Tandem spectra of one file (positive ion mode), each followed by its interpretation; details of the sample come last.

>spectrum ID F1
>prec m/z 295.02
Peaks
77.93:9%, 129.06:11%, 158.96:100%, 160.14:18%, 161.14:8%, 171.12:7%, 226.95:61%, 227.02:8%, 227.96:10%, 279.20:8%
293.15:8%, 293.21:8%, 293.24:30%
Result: Likely inorganic or metal-containing ion. Confidence 0.80. Retention time: 12.3 min.

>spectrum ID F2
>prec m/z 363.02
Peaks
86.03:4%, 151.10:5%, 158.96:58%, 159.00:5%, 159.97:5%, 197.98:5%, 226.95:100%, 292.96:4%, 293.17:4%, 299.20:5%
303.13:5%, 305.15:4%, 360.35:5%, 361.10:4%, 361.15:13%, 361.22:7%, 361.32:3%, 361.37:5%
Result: Likely inorganic or metal-containing ion. A better scan would help confirm this. Confidence 0.77. Retention time: 11.8 min.

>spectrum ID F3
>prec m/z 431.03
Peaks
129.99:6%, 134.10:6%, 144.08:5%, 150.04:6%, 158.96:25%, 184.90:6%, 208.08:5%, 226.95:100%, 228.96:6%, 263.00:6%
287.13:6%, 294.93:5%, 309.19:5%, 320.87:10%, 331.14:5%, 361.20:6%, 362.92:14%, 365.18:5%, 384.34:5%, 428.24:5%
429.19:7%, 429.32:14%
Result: Likely inorganic or metal-containing ion. Confidence 0.80. Retention time: 11.9 min.

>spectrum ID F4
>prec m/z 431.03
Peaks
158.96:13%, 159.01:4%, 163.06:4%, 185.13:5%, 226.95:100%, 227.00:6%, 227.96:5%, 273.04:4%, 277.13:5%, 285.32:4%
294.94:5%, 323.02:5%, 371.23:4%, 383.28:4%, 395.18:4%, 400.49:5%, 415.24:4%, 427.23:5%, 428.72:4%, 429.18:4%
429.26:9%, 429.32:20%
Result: Likely inorganic or metal-containing ion. Confidence 0.80. Retention time: 12.4 min.

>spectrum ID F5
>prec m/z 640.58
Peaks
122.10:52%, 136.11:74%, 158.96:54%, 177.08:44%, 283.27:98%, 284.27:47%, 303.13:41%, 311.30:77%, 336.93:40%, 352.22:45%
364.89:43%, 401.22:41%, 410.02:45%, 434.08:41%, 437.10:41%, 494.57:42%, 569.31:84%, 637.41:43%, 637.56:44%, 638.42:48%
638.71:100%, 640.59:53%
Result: Ion formula probably C39H78NO5+. A better scan would help confirm this. Retention time: 11.5 min.

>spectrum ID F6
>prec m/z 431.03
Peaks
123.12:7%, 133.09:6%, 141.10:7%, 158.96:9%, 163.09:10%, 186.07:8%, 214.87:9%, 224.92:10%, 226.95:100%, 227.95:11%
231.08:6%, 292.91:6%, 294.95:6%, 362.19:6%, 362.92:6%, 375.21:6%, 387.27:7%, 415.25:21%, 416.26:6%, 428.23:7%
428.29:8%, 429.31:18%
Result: Likely inorganic or metal-containing ion. A better scan would help confirm this. Confidence 0.78. Retention time: 11.4 min.

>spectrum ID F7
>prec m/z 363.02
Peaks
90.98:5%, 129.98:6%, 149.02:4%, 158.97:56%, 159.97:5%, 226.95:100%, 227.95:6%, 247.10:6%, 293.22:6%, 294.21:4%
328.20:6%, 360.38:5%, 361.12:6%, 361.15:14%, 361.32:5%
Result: Likely inorganic or metal-containing ion. A better scan would help confirm this. Confidence 0.69. Retention time: 12.3 min.

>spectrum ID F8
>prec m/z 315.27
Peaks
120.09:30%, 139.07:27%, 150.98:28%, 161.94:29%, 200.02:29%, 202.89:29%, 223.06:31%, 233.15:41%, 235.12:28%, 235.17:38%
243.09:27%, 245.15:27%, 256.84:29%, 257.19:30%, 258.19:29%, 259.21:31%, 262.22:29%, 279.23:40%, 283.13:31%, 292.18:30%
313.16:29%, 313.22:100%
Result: Ion formula probably C22H35O+. Another ion of the same compound would help confirm this. Retention time: 6.4 min.

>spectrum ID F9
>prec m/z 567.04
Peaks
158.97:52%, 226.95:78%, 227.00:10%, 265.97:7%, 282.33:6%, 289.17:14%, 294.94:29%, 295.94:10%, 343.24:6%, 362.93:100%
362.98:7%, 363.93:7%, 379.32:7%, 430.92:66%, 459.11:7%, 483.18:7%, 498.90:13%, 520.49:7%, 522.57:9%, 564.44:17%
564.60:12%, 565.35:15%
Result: Likely inorganic or metal-containing ion. Confidence 0.80. Retention time: 12.0 min.

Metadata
Species: Cyanobacteria
Mass spectrometer: maXis
Preparation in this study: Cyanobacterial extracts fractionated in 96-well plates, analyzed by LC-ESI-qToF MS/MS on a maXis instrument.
Method: LC-ESI-qToF MS/MS, maXis
Project: Cyanobacteria
